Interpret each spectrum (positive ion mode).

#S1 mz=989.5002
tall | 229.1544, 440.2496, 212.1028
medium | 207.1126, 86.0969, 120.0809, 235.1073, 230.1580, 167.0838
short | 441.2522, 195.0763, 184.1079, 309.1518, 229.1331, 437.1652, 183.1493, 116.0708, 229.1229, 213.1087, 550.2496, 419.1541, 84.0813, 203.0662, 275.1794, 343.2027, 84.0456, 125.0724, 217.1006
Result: Small ions: 120.0809 C8H10N+, 86.0969 C5H12N+. Possible markers: 86.0969 (leucine or isoleucine immonium). RT = 121 s

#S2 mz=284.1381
tall | 130.0651 [C9H8N+], 245.1281 [C14H17N2O2+], 120.0809 [C8H10N+]
medium | 116.0708 [C5H10NO2+], 284.1392 [C16H18N3O2+ (precursor)], 131.0685
short | 98.0604 [C5H8NO+], 132.0807 [C9H10N+], 86.0969 [C5H12N+], 264.1015, 153.0656 [C7H9N2O2+], 217.1335, 142.0861, 170.0598, 157.0758, 125.0710, 243.1335, 159.0915, 154.0731, 84.0812, 215.1386, 133.0843, 115.0867, 155.0812, 154.0863, 242.1656
Result: [M+H]+ of C16H17N3O2; probably cyclo(L-Trp-L-Pro), O=C1NC(Cc2c[nH]c3ccccc23)C(=O)N2CCCC12 or a near isomer. Confidence 0.80. RT = 115 s.
Candidates for C16H17N3O2 [M+H]+, with the chance of each: cyclo(L-Trp-L-Pro), O=C1NC(Cc2c[nH]c3ccccc23)C(=O)N2CCCC12, p=0.80; CC=C1C(=O)NC(Cc2c[nH]c3ccccc23)C(=O)N1C, p=0.04; something else, p=0.16

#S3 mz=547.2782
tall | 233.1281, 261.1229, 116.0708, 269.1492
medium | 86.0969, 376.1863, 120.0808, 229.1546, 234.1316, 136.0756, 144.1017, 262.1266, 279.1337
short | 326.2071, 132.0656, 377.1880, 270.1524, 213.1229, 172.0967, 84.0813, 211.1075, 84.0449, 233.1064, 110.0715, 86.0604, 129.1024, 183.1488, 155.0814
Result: Small ions: 172.0967 C8H14NO3+, 144.1017 C7H14NO2+, 136.0756 C8H10NO+, 132.0656 C5H10NO3+, 120.0808 C8H10N+, 116.0708 C5H10NO2+, 86.0969 C5H12N+, 84.0813 C5H10N+, 84.0449 C4H6NO+. Possible markers: 136.0756 (tyrosine immonium), 120.0808 (phenylalanine immonium), 86.0969 (leucine or isoleucine immonium). RT = 119 s

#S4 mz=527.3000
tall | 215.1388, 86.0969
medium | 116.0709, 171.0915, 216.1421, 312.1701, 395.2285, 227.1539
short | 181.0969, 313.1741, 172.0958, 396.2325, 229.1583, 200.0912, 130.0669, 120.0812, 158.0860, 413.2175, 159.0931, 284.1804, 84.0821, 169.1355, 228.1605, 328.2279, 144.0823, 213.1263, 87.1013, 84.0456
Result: Small ions: 171.0915 C11H11N2+, 120.0812 C8H10N+, 116.0709 C5H10NO2+, 86.0969 C5H12N+. Possible markers: 86.0969 (leucine or isoleucine immonium). RT = 133 s

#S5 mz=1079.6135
tall | 86.0969 [C5H12N+], 308.1963 [C16H26N3O3+], 852.4814, 200.1392 [C9H18N3O2+], 215.1388 [C10H19N2O3+], 183.1490 [C10H19N2O+]
medium | 211.1439 [C11H19N2O2+], 126.0550 [C6H8NO2+], 195.1127 [C10H15N2O2+], 409.2451, 853.4832, 391.2334, 230.1131 [C9H16N3O4+], 126.0913 [C7H12NO+], 294.1809 [C15H24N3O3+], 638.3499, 98.0604 [C5H8NO+], 228.1341 [C10H18N3O3+], 167.1178 [C9H15N2O+], 537.3027, 865.4767, 620.3391, 312.1905 [C13H24N6O3+•], 325.1921 [C20H25N2O2+], 280.2013 [C15H26N3O2+], 212.1031 [C9H14N3O3+], 183.1132 [C9H15N2O2+], 309.2048 [C16H27N3O3+•]
Result: Tentatively CCC(C)C(NC(=O)C(N)CC(N)=O)C(=O)N1CCCC1C(=O)N1CCCC1C(=O)NC(CC(C)C)C(=O)NC(C(=O)NC(CCC(N)=O)C(=O)NC(C(=O)N1CCCC1C(=O)NC(C(=O)O)C(C)C)C(C)O)C(C)O or a related isomer (C49H82N12O15, [M+H]+). Confidence 0.51. RT = 115 s.
Candidates for C49H82N12O15 [M+H]+, with the chance of each: CCC(C)C(NC(=O)C(N)CC(N)=O)C(=O)N1CCCC1C(=O)N1CCCC1C(=O)NC(CC(C)C)C(=O)NC(C(=O)NC(CCC(N)=O)C(=O)NC(C(=O)N1CCCC1C(=O)NC(C(=O)O)C(C)C)C(C)O)C(C)O, p=0.29; something else, p=0.71

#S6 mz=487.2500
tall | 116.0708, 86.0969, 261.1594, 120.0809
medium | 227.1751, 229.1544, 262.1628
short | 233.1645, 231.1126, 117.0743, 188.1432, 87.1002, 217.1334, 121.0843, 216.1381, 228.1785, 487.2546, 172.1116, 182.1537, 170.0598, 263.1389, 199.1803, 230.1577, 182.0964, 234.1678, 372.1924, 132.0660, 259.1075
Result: Small ions: 120.0809 C8H10N+, 116.0708 C5H10NO2+, 86.0969 C5H12N+. Possible markers: 120.0809 (phenylalanine immonium), 86.0969 (leucine or isoleucine immonium). RT = 132 s

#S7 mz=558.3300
tall | 360.1912 [C19H26N3O4+], 263.1386 [C14H19N2O3+]
medium | 361.1943, 136.0756 [C8H10NO+], 264.1418
short | 126.0550 [C6H8NO2+], 116.0707 [C5H10NO2+], 171.1489 [C9H19N2O+], 98.0604 [C5H8NO+], 195.1126 [C10H15N2O2+], 199.1439, 86.0969, 120.0808, 166.0861, 213.1229, 362.1971, 167.1176, 229.1544, 211.1078, 282.1444, 296.1961, 279.1331
Result: [M+H]+ of C29H43N5O6; probably CC(C)C(N)C(=O)NC(C(=O)N1CCCC1C(=O)N1CCCC1C(=O)NC(Cc1ccccc1)C(=O)O)C(C)C or a near isomer. Confidence 0.78. RT = 118 s.
Candidates for C29H43N5O6 [M+H]+, with the chance of each: CC(C)C(N)C(=O)NC(C(=O)N1CCCC1C(=O)N1CCCC1C(=O)NC(Cc1ccccc1)C(=O)O)C(C)C, p=0.78; something else, p=0.22

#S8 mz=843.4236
tall | 843.4213 [C38H60N8NaO12+ (precursor)]
medium | 86.0969 [C5H12N+], 504.2798, 116.0709 [C5H10NO2+], 603.3483, 431.1914, 227.1028 [C10H15N2O4+], 229.1581 [C16H21O+], 120.0809 [C8H10N+], 407.2272, 744.3571 [C35H50N7O11+], 84.0814 [C5H10N+], 129.1040, 183.1492 [C10H19N2O+], 215.1424 [C15H19O+], 199.1080 [C9H15N2O3+]
short | 244.1331 [C15H18NO2+], 110.0729, 604.3604, 745.3712, 213.1265 [C15H17O+], 86.0614, 230.1164 [C12H14N4O+•], 647.3177, 171.0784 [C10H12NaO+], 344.1879, 197.1312, 505.2876
Result: C38H60N8NaO12+; most likely C38H60N8O12 as [M+Na]+. No structure assigned. This ion alone may not settle the call. Confidence 0.70. RT = 124 s

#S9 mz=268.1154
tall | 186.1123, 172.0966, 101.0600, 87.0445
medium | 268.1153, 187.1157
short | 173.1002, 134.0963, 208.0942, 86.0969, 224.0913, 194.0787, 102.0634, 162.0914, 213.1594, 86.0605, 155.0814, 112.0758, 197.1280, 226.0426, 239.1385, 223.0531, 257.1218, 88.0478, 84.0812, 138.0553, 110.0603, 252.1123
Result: Small ions: 172.0966 C8H14NO3+, 101.0600 C5H9O2+, 87.0445 C4H7O2+, 86.0969 C5H12N+. Candidate ion formulas, none certain: C11H19NNaO5+, score 0.10. RT = 118 s

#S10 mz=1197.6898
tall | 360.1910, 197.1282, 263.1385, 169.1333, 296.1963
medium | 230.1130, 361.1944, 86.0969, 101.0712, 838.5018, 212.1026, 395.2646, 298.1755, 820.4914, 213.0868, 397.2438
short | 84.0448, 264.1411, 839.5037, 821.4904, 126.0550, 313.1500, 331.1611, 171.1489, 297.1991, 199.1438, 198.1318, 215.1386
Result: Small ions: 171.1489 C9H19N2O+, 169.1333 C9H17N2O+, 126.0550 C6H8NO2+, 101.0712 C4H9N2O+, 86.0969 C5H12N+, 84.0448 C4H6NO+. Possible markers: 86.0969 (leucine or isoleucine immonium). RT = 129 s

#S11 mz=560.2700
tall | 136.0756 [C8H10NO+]
medium | 361.1944 [C14H27N5O6+•], 116.0708 [C5H10NO2+], 263.1386 [C14H19N2O3+], 264.1419, 360.1912 [C19H26N3O4+], 86.0969 [C5H12N+], 211.1074 [C10H15N2O3+], 362.1970
short | 137.0791, 229.1544 [C11H21N2O3+], 282.1444 [C13H20N3O4+], 279.1332 [C14H19N2O4+], 120.0808 [C8H10N+], 127.0867 [C6H11N2O+], 155.0813 [C7H11N2O2+], 265.1443, 183.1489 [C10H19N2O+], 126.0551, 91.0547, 98.0604, 213.1228, 286.1758, 417.2123, 119.0494, 445.2070, 195.1127, 84.0813
Result: C27H38N5O8+; most likely C27H37N5O8 as [M+H]+. No structure assigned. Confidence 0.87. RT = 117 s

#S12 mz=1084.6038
tall | 360.1913 [C19H26N3O4+], 263.1386 [C14H19N2O3+], 197.1283 [C10H17N2O2+]
medium | 169.1334 [C9H17N2O+], 296.1964 [C15H26N3O3+], 361.1944, 230.1132 [C9H16N3O4+], 707.4077, 725.4180
short | 298.1758 [C14H24N3O4+], 264.1416, 708.4070, 395.2646, 331.1608, 119.0817 [C4H11N2O2+], 212.1028 [C9H14N3O3+], 726.4209, 213.0869 [C9H13N2O4+], 397.2441, 280.1654 [C14H22N3O3+], 126.0550 [C6H8NO2+], 608.3392, 198.1319, 199.1075 [C9H15N2O3+], 297.1995, 101.0713 [C4H9N2O+], 171.1489 [C9H19N2O+], 98.0604 [C5H8NO+]
Result: Tentatively CC(C)C(NC(=O)C(NC(=O)C1CCCN1C(=O)C(NC(=O)C(CCC(N)=O)NC(=O)C(N)C(C)O)C(C)O)C(C)C)C(=O)NC(C(=O)N1CCCC1C(=O)N1CCCC1C(=O)NC(Cc1ccccc1)C(=O)O)C(C)C or a related isomer (C52H81N11O14, [M+H]+). Class: Carboxylic acids and derivatives. Confidence 0.51. RT = 126 s.
Candidates for C52H81N11O14 [M+H]+, with the chance of each: CC(C)C(NC(=O)C(NC(=O)C1CCCN1C(=O)C(NC(=O)C(CCC(N)=O)NC(=O)C(N)C(C)O)C(C)O)C(C)C)C(=O)NC(C(=O)N1CCCC1C(=O)N1CCCC1C(=O)NC(Cc1ccccc1)C(=O)O)C(C)C, p=0.35; something else, p=0.65

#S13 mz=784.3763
tall | 217.1334 [C13H17N2O+], 245.1281 [C14H17N2O2+], 343.1645 [C19H23N2O4+], 360.1912 [C19H26N3O4+]
medium | 216.1228 [C10H18NO4+], 313.1541 [C18H21N2O3+], 371.1596 [C20H23N2O5+], 116.0708 [C5H10NO2+], 180.1017 [C10H14NO2+], 341.1488 [C19H21N2O4+], 150.0911 [C9H12NO+], 353.1491 [C20H21N2O4+], 218.1367, 120.0808 [C8H10N+], 263.1382 [C14H19N2O3+], 344.1676, 86.0969 [C5H12N+], 229.1543 [C11H21N2O3+], 361.1771 [C19H25N2O5+], 246.1315, 325.1536, 214.0860 [C13H12NO2+]
short | 136.0755 [C8H10NO+], 372.1635, 280.1174 [C14H18NO5+], 127.0865 [C6H11N2O+], 315.1700 [C18H23N2O3+], 213.1230 [C10H17N2O3+]
Result: C39H54N5O12+; most likely C39H53N5O12 as [M+H]+. No structure assigned. Confidence 0.88. RT = 118 s.
Candidates for C39H53N5O12 [M+H]+, with the chance of each: CC(C)C(NCC(=O)C(O)C(O)C(O)CO)C(=O)NC(Cc1ccc(O)cc1)C(=O)N1CCCC1C(=O)NC(Cc1ccccc1)C(=O)N1CCCC1C(=O)O (in silico), p=0.12; CC(C)C(NC(=O)C(Cc1ccc(O)cc1)NCC(=O)C(O)C(O)C(O)CO)C(=O)N1CCCC1C(=O)NC(Cc1ccccc1)C(=O)N1CCCC1C(=O)O (in silico), p=0.03; something else, p=0.85

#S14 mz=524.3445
tall | 197.1284 [C10H17N2O2+], 169.1334 [C9H17N2O+]
medium | 312.1914 [C15H26N3O4+], 116.0708 [C5H10NO2+], 185.1647 [C10H21N2O+], 86.0969 [C5H12N+], 213.1595 [C11H21N2O2+], 198.1318, 409.2806 [C21H37N4O4+], 170.1370
short | 313.1945, 310.2119 [C16H28N3O3+], 215.1388 [C10H19N2O3+], 381.2860, 296.1965, 120.0809, 115.0869, 267.2063, 410.2830, 211.1436, 229.1542, 524.3464 [C26H46N5O6+ (precursor)], 117.0742, 239.2118, 186.1687, 326.2073, 183.1493, 214.1634
Result: Tentatively CC(C)CC(NC(=O)C(N)C(C)C)C(=O)N1CCCC1C(=O)NC(C(=O)N1CCCC1C(=O)O)C(C)C or a related isomer (C26H45N5O6, [M+H]+). Confidence 0.58. RT = 124 s.
Candidates for C26H45N5O6 [M+H]+, with the chance of each: CC(C)CC(NC(=O)C(N)C(C)C)C(=O)N1CCCC1C(=O)NC(C(=O)N1CCCC1C(=O)O)C(C)C, p=0.58; CCC(C)C(NC(=O)C(N)C(C)C)C(=O)N1CCCC1C(=O)NC(C(=O)N1CCCC1C(=O)O)C(C)C (in silico), p=0.03; something else, p=0.39

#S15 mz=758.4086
tall | 344.1811 [C15H26N3O6+], 227.1023 [C10H15N2O4+], 199.1075 [C9H15N2O3+], 217.1333 [C13H17N2O+]
medium | 588.3022 [C29H42N5O8+], 229.1181 [C10H17N2O4+], 345.1841, 245.1300
short | 589.3051, 268.1651 [C13H22N3O3+], 228.1054, 120.0808 [C8H10N+], 247.1283 [C10H19N2O5+], 171.1125 [C8H15N2O2+], 218.1367, 326.1705 [C15H24N3O5+], 183.1127 [C9H15N2O2+], 200.1108, 169.0970 [C8H13N2O2+], 387.2387, 491.2486, 415.2338, 143.1178, 141.1021, 115.0867, 758.4100 [C37H56N7O10+ (precursor)], 471.2238, 246.1329
Result: C37H56N7O10+; most likely C37H55N7O10 as [M+H]+. No structure assigned. Confidence 0.86. RT = 120 s.
Candidates for C37H55N7O10 [M+H]+, with the chance of each: CC(NC(=O)C(N)C(C)C)C(=O)N1CCCC1C(=O)NC(Cc1ccccc1)C(=O)N1CCCC1C(=O)NC(CCC(=O)O)C(=O)NC(C(=O)O)C(C)C (in silico), p=0.22; something else, p=0.78

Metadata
Species: Rothia sp.
Instrument: Q-Exactive
Preparation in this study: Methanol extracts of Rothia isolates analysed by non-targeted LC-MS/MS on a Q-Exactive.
Extract: methanol
Strain: isolate 32
Data set: Rothia Isolates
Repository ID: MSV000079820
